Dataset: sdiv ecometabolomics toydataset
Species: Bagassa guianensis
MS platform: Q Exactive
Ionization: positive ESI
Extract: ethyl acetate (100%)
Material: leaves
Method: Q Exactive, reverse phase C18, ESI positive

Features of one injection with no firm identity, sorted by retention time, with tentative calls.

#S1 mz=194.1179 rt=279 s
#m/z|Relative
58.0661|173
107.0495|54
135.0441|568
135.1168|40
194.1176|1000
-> Ion C11H16NO2+, likely [M]+ of C11H16NO2; structure open.
Possible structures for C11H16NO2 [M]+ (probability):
(4-carboxyphenyl)methyl-trimethylazanium, C[N+](C)(C)Cc1ccc(C(=O)O)cc1: 57%
(3-carboxyphenyl)methyl-trimethylazanium, C[N+](C)(C)Cc1cccc(C(=O)O)c1: 6%
none of these: 37%
Fragment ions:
194.1176 = precursor
135.1168 = C10H15+ loss of CHNO2
135.0441 = C8H7O2+ loss of C3H9N
107.0495 = C7H7O+ loss of C4H9NO
58.0661 = C3H8N+

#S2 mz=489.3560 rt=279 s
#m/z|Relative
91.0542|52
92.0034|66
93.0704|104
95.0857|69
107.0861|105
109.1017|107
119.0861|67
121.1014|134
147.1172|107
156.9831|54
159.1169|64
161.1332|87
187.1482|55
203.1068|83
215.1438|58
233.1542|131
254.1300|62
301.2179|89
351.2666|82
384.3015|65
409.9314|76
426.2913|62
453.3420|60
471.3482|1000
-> Best ion formula, uncertain: C30H49O5+. A better scan would help confirm this.
Possible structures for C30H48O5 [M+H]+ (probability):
Asiatic Acid, CC1CCC2(C(=O)O)CCC3(C)C(=CCC4C5(C)CC(O)C(O)C(C)(CO)C5CCC43C)C2C1C: 18%
bayogenin, CC1(C)CCC2(C(=O)O)CCC3(C)C(=CCC4C5(C)CC(O)C(O)C(C)(CO)C5CCC43C)C2C1: 14%
euscaphic acid, CC1CCC2(C(=O)O)CCC3(C)C(=CCC4C5(C)CC(O)C(O)C(C)(C)C5CCC43C)C2C1(C)O: 11%
CC1C(O)CC2(C(=O)O)CCC3(C)C(=CCC4C5(C)CC(O)C(O)C(C)(C)C5CCC43C)C2C1C: 3%
none of these: 54%
Fragment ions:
471.3482 = C30H47O4+ loss of H2O
301.2179 = C20H29O2+
233.1542 = C15H21O2+
215.1438 = C15H19O+
203.1068 = C13H15O2+
187.1482 = C14H19+
161.1332 = C12H17+
159.1169 = C12H15+
147.1172 = C11H15+
121.1014 = C9H13+
119.0861 = C9H11+
109.1017 = C8H13+
107.0861 = C8H11+
95.0857 = C7H11+
93.0704 = C7H9+
91.0542 = C7H7+

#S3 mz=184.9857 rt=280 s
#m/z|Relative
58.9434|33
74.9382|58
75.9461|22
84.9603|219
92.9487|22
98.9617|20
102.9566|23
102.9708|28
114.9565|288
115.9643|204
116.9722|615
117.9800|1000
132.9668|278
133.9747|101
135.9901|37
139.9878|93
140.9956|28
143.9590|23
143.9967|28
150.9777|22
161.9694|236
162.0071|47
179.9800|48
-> Likely inorganic or metal-containing ion.

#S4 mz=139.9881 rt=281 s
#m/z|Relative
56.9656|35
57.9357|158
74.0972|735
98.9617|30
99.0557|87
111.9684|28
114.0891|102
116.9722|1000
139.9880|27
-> Likely inorganic or metal-containing ion. A better scan would help confirm this.

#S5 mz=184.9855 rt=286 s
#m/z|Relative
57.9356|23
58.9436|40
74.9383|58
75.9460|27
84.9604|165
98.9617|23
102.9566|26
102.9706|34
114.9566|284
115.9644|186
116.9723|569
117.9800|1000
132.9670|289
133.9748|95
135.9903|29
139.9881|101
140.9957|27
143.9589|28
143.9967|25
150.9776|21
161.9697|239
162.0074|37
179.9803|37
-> Likely inorganic or metal-containing ion.

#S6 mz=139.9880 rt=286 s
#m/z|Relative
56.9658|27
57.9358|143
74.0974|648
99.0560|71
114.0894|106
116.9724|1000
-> Likely inorganic or metal-containing ion. A better scan would help confirm this.

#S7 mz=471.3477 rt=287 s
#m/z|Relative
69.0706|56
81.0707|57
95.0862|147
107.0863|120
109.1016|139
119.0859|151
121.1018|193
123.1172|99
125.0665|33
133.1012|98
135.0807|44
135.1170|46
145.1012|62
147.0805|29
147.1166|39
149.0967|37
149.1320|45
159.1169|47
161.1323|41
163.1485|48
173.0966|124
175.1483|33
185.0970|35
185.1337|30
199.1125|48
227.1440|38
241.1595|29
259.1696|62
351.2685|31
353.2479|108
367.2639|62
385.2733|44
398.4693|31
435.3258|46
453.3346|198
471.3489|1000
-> Ion C30H47O4+, likely [M+H]+ of C30H46O4; structure open.
Possible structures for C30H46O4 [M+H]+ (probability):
CC(C)C(=O)CCC(C)C1CCC2(C)C3=C(C(=O)CC12C)C1(C)CCC(O)C(C)(C)C1CC3=O: 7%
enoxolone, CC1(C(=O)O)CCC2(C)CCC3(C)C(=CC(=O)C4C5(C)CCC(O)C(C)(C)C5CCC43C)C2C1: 3%
none of these: 90%
Fragment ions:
471.3489 = precursor
435.3258 = C30H43O2+ loss of 2 H2O
367.2639 = C25H35O2+
353.2479 = C24H33O2+
351.2685 = C25H35O+
259.1696 = C17H23O2+
241.1595 = C17H21O+
227.1440 = C16H19O+
199.1125 = C14H15O+
185.1337 = C14H17+
185.0970 = C13H13O+
175.1483 = C13H19+
173.0966 = C12H13O+
163.1485 = C12H19+
161.1323 = C12H17+
159.1169 = C12H15+
149.0967 = C10H13O+
147.1166 = C11H15+
147.0805 = C10H11O+
145.1012 = C11H13+
135.1170 = C10H15+
135.0807 = C9H11O+
133.1012 = C10H13+
123.1172 = C9H15+
121.1018 = C9H13+
119.0859 = C9H11+
109.1016 = C8H13+
107.0863 = C8H11+
95.0862 = C7H11+
81.0707 = C6H9+
69.0706 = C5H9+

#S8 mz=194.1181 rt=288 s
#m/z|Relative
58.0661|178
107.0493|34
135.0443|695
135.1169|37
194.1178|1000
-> Ion C11H16NO2+, likely [M]+ of C11H16NO2; structure open.
Possible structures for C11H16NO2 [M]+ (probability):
(4-carboxyphenyl)methyl-trimethylazanium, C[N+](C)(C)Cc1ccc(C(=O)O)cc1: 57%
(3-carboxyphenyl)methyl-trimethylazanium, C[N+](C)(C)Cc1cccc(C(=O)O)c1: 6%
none of these: 37%
Fragment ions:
194.1178 = precursor
135.1169 = C10H15+ loss of CHNO2
135.0443 = C8H7O2+ loss of C3H9N
107.0493 = C7H7O+ loss of C4H9NO
58.0661 = C3H8N+
